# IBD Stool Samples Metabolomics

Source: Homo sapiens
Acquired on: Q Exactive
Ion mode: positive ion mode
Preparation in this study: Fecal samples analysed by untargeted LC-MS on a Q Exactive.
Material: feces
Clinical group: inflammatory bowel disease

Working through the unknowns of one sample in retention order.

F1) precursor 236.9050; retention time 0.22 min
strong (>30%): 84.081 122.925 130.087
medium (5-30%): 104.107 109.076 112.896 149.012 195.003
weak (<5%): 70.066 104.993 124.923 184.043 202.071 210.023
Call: Unassigned.

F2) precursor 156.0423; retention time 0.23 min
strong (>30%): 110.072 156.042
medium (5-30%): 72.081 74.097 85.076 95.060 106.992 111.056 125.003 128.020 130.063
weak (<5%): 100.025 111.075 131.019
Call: Best ion formula, uncertain: C5H11KNO2+. Another ion of the same compound would help confirm this.

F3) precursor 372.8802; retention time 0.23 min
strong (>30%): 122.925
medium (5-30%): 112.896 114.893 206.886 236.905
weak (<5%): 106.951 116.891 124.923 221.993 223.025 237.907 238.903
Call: Likely inorganic or metal-containing ion. Estimated probability 0.80.

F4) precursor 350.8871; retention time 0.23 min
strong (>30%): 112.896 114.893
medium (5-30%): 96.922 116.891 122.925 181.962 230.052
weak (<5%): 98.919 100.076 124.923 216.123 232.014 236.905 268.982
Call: Likely inorganic or metal-containing ion. Estimated probability 0.80.

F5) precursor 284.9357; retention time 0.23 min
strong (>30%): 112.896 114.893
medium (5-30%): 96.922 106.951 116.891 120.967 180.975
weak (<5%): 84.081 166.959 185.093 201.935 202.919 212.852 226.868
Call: Likely inorganic or metal-containing ion. Estimated probability 0.65.

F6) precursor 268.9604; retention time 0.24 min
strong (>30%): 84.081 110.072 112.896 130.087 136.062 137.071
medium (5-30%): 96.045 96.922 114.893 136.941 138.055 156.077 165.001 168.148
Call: Unassigned.

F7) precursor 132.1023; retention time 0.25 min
strong (>30%): 90.055 [C3H8NO2+] 132.102 [C6H14NO2+ precursor]
medium (5-30%): 58.066 [C3H8N+] 59.073 74.024 [C2H4NO2+] 88.039 [C3H6NO2+]
weak (<5%): 60.056 72.081 [C4H10N+] 73.065 [C4H9O+] 86.097 [C5H12N+] 87.026 87.055 90.091 [C4H12NO+] 114.092 [C6H12NO+]
Call: C6H14NO2+; most likely C6H13NO2 as [M+H]+. No structure assigned. Estimated probability 0.79.

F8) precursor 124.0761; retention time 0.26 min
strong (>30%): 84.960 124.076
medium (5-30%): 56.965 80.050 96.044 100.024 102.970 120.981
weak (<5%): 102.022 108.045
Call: Ion formula C7H10NO+; adduct and structure open. A better scan would help confirm this.

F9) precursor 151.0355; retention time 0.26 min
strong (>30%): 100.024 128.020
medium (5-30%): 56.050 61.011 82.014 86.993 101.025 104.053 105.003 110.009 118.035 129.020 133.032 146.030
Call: Likely magnesium adduct ion: MgC5H7N2O2+. A better scan would help confirm this. Estimated probability 0.77.

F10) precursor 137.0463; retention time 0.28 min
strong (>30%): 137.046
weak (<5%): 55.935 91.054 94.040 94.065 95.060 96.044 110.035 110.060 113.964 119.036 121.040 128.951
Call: C5H5N4O+; most likely C5H4N4O as [M+H]+. No structure assigned.

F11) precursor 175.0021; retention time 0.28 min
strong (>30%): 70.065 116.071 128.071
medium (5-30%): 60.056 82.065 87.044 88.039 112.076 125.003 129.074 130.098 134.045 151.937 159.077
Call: Not annotated.

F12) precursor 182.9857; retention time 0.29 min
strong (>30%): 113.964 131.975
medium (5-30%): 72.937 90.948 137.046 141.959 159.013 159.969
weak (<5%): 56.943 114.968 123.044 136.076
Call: Likely inorganic or metal-containing ion. Estimated probability 0.80.

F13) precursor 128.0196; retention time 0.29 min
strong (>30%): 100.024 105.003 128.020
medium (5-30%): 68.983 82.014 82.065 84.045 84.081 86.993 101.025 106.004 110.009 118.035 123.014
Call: Likely magnesium adduct ion: MgC3H6NO3+. Estimated probability 0.73.

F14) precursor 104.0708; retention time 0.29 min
strong (>30%): 62.060 [C2H8NO+] 86.060 [C4H8NO+]
medium (5-30%): 87.044 [C4H7O2+] 104.071 [C4H10NO2+ precursor]
weak (<5%): 58.066 60.081 [C3H10N+] 63.064 87.004
Call: [M+H]+ of C4H9NO2; best candidate, uncertain: N-(2-Hydroxyethyl)acetamide, CC(=O)NCCO. A better scan would help confirm this. Estimated probability 0.67.
Chance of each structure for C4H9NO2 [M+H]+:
  N-(2-Hydroxyethyl)acetamide, CC(=O)NCCO, p=0.67
  2-aminoethyl Acetate, CC(=O)OCCN, p=0.03
  none of these, p=0.30

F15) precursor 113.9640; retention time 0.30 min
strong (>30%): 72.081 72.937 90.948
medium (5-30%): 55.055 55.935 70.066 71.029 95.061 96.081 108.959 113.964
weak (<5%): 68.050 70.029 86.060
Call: Likely iron adduct ion: FeC2H4NO+. Estimated probability 0.97.

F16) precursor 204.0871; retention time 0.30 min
strong (>30%): 84.045 [C4H6NO+] 130.050 [C5H8NO3+] 142.050 [C6H8NO3+] 186.077 [C8H12NO4+]
medium (5-30%): 100.076 [C5H10NO+] 114.055 [C5H8NO2+] 128.951 138.055 [C7H8NO2+] 140.071 [C7H10NO2+] 158.081 [C7H12NO3+] 168.066 [C8H10NO3+] 186.113 187.080 204.087 [C8H14NO5+ precursor]
Call: C8H14NO5+; most likely C8H13NO5 as [M+H]+. No structure assigned. Class: Carboxylic acids and derivatives. Estimated probability 0.84.

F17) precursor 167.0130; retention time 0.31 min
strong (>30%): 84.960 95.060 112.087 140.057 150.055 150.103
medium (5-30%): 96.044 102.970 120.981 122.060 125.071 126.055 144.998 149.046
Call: Likely calcium adduct ion: CaC5H7N2O2+. A better scan would help confirm this. Estimated probability 0.84.

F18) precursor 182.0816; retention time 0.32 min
strong (>30%): 113.964 123.044 [C7H7O2+] 136.076 [C8H10NO+ tyrosine immonium] 165.055 [C9H9O3+]
medium (5-30%): 96.044 [C5H6NO+] 119.049 [C8H7O+] 131.975 137.046 137.079 141.959 147.044 [C9H7O2+] 154.050 [C7H8NO3+] 159.969 182.082 [C9H12NO3+ precursor]
Call: [M+H]+ of C9H11NO3, probably Tyrosine, NC(Cc1ccc(O)cc1)C(=O)O. Class: Carboxylic acids and derivatives. Estimated probability 0.78.
Chance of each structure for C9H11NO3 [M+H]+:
  Tyrosine, NC(Cc1ccc(O)cc1)C(=O)O, p=0.78
  none of these, p=0.22

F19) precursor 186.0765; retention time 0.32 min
strong (>30%): 116.071 [C5H10NO2+] 142.069 186.077 [C8H12NO4+ precursor]
medium (5-30%): 70.065 [C4H8N+] 72.081 [C4H10N+] 84.045 [C4H6NO+] 114.055 [C5H8NO2+] 114.092 [C6H12NO+] 128.071 [C6H10NO2+] 128.951 140.071 [C7H10NO2+] 142.050 [C6H8NO3+] 142.087 [C7H12NO2+] 158.081 [C7H12NO3+]
Call: Ion formula C8H12NO4+; adduct and structure open. Estimated probability 1.00.

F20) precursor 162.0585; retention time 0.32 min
strong (>30%): 116.053 [C5H10NS+] 120.012 [C3H6NO2S+] 162.058 [C6H12NO2S+ precursor]
medium (5-30%): 74.006 [C2H4NS+] 88.039 [C3H6NO2+] 117.056 145.032 [C6H9O2S+]
weak (<5%): 70.065 73.011 [C3H5S+]
Call: [M+H]+ of C6H11NO2S; best candidate, uncertain: S-allyl-L-cysteine, C=CCSCC(N)C(=O)O. Estimated probability 0.58.
Chance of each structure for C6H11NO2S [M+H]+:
  S-allyl-L-cysteine, C=CCSCC(N)C(=O)O, p=0.58
  6-methylthiomorpholine-3-carboxylic acid, CC1CNC(C(=O)O)CS1, p=0.05
  5-methylthiomorpholine-3-carboxylic acid, CC1CSCC(C(=O)O)N1, p=0.03
  none of these, p=0.34

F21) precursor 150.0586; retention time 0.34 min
strong (>30%): 69.034 [C4H5O+] 87.044 [C4H7O2+] 100.024 128.020 133.032 [C5H9O2S+]
medium (5-30%): 56.050 [C3H6N+] 82.014 86.993 102.055 [C4H8NO2+] 104.053 [C4H10NS+] 105.003 105.037 [C4H9OS+] 110.009 146.030
Call: C5H12NO2S+; most likely C5H11NO2S as [M+H]+. No structure assigned. Estimated probability 0.94.
Chance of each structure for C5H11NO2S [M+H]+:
  Methionine, CSCCC(N)C(=O)O, p=0.18
  none of these, p=0.82

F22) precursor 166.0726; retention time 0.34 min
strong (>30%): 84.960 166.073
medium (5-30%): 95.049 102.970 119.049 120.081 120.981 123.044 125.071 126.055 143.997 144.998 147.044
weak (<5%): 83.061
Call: Best ion formula, uncertain: C6H8N5O+. A better scan would help confirm this. Some main peaks are unassigned, so the spectrum may be mixed.

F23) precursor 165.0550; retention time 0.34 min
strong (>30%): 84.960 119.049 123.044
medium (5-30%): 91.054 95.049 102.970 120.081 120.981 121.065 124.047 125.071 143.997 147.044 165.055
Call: Losses from the precursor: H2O to 147.044, C2H2O to 123.044, CH2O2 to 119.049. Fragments with one fitting formula: 123.044 C7H7O2+, 121.065 C8H9O+, 95.049 C6H7O+, 91.054 C7H7+.

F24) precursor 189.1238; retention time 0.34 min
strong (>30%): 72.081 [C4H10N+] 84.045 [C4H6NO+] 118.087 [C5H12NO2+] 130.050 [C5H8NO3+]
medium (5-30%): 85.065 [C5H9O+] 100.076 [C5H10NO+] 102.055 [C4H8NO2+] 128.071 [C6H10NO2+] 128.951 142.069 143.118 [C7H15N2O+] 144.102 [C7H14NO2+] 146.962 148.061
Call: C8H17N2O3+; most likely C8H16N2O3 as [M+H]+. No structure assigned. Estimated probability 0.73.

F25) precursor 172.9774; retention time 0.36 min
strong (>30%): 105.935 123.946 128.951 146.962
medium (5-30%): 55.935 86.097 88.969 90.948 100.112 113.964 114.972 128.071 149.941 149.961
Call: Likely inorganic or metal-containing ion. Estimated probability 0.80.

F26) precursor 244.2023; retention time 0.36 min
strong (>30%): 100.076 [C5H10NO+] 229.155 244.202 [C12H26N3O2+ precursor]
medium (5-30%): 58.066 [C3H8N+] 70.065 [C4H8N+] 72.081 [C4H10N+] 84.081 [C5H10N+] 112.112 [C7H14N+] 113.035 [C4H5N2O2+] 114.092 [C6H12NO+] 116.071 [C5H10NO2+] 128.107 [C7H14NO+] 129.139 [C7H17N2+] 200.129
Call: C12H26N3O2+; most likely C12H25N3O2 as [M+H]+. No structure assigned. Class: Carboxylic acids and derivatives. A better scan would help confirm this. Estimated probability 0.88.
Chance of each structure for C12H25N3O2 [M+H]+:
  CCC(=O)NCCCCNCCCNC(C)=O (in silico), p=0.10
  CCC(=O)NCCCNCCCCNC(C)=O (in silico), p=0.04
  none of these, p=0.86

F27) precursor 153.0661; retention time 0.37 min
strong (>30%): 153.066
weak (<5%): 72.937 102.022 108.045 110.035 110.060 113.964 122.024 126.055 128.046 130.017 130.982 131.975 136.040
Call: C7H9N2O2+; most likely C7H8N2O2 as [M+H]+. No structure assigned.

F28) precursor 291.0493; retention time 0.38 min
strong (>30%): 159.028 174.039 [C4H6N4O4+•] 175.002
medium (5-30%): 176.006 291.049 [C10H12KN4O4+ precursor]
weak (<5%): 72.081 84.081 99.044 160.031 175.043 177.001 228.123
Call: [M+K]+ of C10H12N4O4; a weak lead is Deoxyinosine, O=c1[nH]cnc2c1ncn2C1CC(O)C(CO)O1 or something close to it. Another ion of the same compound would help confirm this. Estimated probability 0.62.

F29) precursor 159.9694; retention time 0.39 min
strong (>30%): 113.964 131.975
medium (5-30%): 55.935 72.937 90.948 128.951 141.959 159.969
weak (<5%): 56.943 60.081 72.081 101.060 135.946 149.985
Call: Likely inorganic or metal-containing ion. Estimated probability 0.80.
